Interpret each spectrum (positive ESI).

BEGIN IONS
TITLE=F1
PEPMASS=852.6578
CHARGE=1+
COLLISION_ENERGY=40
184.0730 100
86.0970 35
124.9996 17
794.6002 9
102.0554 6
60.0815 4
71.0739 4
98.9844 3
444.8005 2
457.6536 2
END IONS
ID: Fragments with one fitting formula: 102.0554 C4H8NO2+, 86.0970 C5H12N+. No confident formula. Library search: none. Elutes at 8.3 min.

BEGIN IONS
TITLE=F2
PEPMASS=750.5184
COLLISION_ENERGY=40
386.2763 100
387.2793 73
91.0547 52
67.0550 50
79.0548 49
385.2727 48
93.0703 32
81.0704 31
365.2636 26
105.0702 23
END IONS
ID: Fragments with one fitting formula: 105.0702 C8H9+, 93.0703 C7H9+, 91.0547 C7H7+, 81.0704 C6H9+, 79.0548 C6H7+, 67.0550 C5H7+. Possible markers: 91.0547 (benzyl or tropylium). No confident formula. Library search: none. The spectrum may be mixed. Elutes at 7.8 min.

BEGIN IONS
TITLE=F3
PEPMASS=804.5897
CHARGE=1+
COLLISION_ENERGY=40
184.0731 100 C5H15NO4P+
86.0970 30 C5H12N+
124.9999 23 C2H6O4P+
60.0816 6 C3H10N+
98.9845 5 H4O4P+
71.0737 4
804.5883 3 precursor
END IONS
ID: Tentative composition C47H83NO7P+. Estimated probability 0.58. Elutes at 8.3 min.

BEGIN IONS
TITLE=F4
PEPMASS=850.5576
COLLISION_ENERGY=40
184.0730 100 C5H15NO4P+
665.5496 56
86.0969 28 C5H12N+
124.9998 18 C2H6O4P+
91.0547 13 C7H7+
67.0549 9 C5H7+
792.5920 8
79.0548 8 C6H7+
102.1280 8 C6H16N+
81.0704 8 C6H9+
END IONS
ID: Tentatively the lipid PS 41:6 (C47H80NO10P, [M+H]+). Estimated probability 0.52. The spectrum may be mixed. Elutes at 7.6 min.

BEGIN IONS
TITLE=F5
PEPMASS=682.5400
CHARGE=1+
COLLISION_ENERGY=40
337.2724 100
67.0549 51 C5H7+
81.0705 44 C6H9+
95.0858 32 C7H11+
79.0548 28 C6H7+
91.0547 24 C7H7+
93.0701 21 C7H9+
69.0707 19 C5H9+
105.0700 18 C8H9+
55.0551 17 C4H7+
END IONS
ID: Ion formula C43H72NO5+; adduct and structure open. Class: Glycerolipids. Estimated probability 1.00. Elutes at 8.6 min.

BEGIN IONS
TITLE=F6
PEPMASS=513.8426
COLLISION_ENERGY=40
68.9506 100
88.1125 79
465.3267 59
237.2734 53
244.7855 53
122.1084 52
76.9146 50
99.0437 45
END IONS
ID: Reads as inorganic or metal-containing ion. A better scan would help confirm this. Estimated probability 0.78. Elutes at 8.1 min.

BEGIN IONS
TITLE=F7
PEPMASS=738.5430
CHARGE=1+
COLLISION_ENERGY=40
361.2721 100
91.0545 41 C7H7+
79.0548 33 C6H7+
378.2761 32 C19H41NO4P+
81.0704 29 C6H9+
67.0549 24 C5H7+
95.0860 23 C7H11+
93.0701 22 C7H9+
105.0701 21 C8H9+
119.0856 20 C9H11+
END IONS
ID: Ion formula C42H77NO7P+; adduct and structure open. Estimated probability 1.00. Elutes at 9.3 min.

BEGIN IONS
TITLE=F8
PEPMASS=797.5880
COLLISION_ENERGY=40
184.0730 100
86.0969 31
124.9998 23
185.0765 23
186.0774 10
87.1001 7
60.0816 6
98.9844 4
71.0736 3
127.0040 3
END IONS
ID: Tentative composition C45H83NO8P+. The spectrum may be mixed. Elutes at 8.3 min.

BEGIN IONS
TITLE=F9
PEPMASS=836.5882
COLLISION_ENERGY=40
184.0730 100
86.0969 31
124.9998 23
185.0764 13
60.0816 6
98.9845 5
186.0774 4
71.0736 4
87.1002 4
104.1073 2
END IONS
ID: Fragments with one fitting formula: 86.0969 C5H12N+, 60.0816 C3H10N+. No confident formula. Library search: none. The spectrum may be mixed. Elutes at 9.0 min.

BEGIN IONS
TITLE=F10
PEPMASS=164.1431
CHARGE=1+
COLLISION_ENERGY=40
164.1430 100 precursor
149.1196 10 C10H15N+•
135.1035 5
106.0369 2
119.0852 2 C9H11+ (loss of C2H7N)
158.8335 1
END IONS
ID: Tentative composition C11H18N+. This ion alone may not settle the call. Estimated probability 0.88. Elutes at 10.0 min.

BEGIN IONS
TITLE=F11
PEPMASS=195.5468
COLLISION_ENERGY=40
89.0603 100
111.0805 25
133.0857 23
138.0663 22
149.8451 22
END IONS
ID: No confident formula. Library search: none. The spectrum may be mixed. Elutes at 8.6 min.

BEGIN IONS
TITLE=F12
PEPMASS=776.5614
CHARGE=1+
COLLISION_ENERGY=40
184.0731 100 C5H15NO4P+
385.2729 97
86.0970 31 C5H12N+
392.2918 30 C20H43NO4P+
91.0547 27 C7H7+
67.0550 23 C5H7+
185.0767 22
79.0548 22 C6H7+
124.9999 22 C2H6O4P+
93.0703 15 C7H9+
END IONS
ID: Tentative composition C45H79NO7P+. Estimated probability 0.85. Elutes at 10.1 min.

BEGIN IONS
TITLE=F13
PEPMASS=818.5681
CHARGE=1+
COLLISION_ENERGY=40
677.5493 100
184.0730 74 C5H15NO4P+
86.0969 22 C5H12N+
91.0547 21 C7H7+
67.0549 20 C5H7+
79.0548 16 C6H7+
81.0704 16 C6H9+
124.9998 15 C2H6O4P+
95.0859 13 C7H11+
69.0706 13 C5H9+
END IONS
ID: Ion formula C47H81NO8P+; adduct and structure open. Estimated probability 0.96. Elutes at 9.3 min.

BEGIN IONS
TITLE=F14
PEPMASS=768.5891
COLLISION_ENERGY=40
184.0730 100 C5H15NO4P+
627.5341 63 C41H71O4+
86.0969 27 C5H12N+
124.9997 18 C2H6O4P+
67.0549 14 C5H7+
91.0547 14 C7H7+
81.0704 12 C6H9+
57.0708 10 C4H9+
95.0859 9 C7H11+
79.0548 8 C6H7+
END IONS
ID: Tentative composition C44H83NO7P+. Class: Glycerophospholipids. Estimated probability 0.85. The spectrum may be mixed. Elutes at 9.0 min.

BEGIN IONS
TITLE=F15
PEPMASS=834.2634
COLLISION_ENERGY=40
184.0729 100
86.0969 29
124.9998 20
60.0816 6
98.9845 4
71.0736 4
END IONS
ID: Fragments with one fitting formula: 86.0969 C5H12N+, 60.0816 C3H10N+. No confident formula. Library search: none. The spectrum may be mixed. Elutes at 8.4 min.

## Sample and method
Source: Mus musculus
Instrument: Thermo Q Exactive Plus Orbitrap
Material: heart
Method: positive ion mode, reversed phase C18
Genotype: Fgf21 floxed control (wild type)
Time: 3 days post-surgery
Treatment: transverse aortic constriction
This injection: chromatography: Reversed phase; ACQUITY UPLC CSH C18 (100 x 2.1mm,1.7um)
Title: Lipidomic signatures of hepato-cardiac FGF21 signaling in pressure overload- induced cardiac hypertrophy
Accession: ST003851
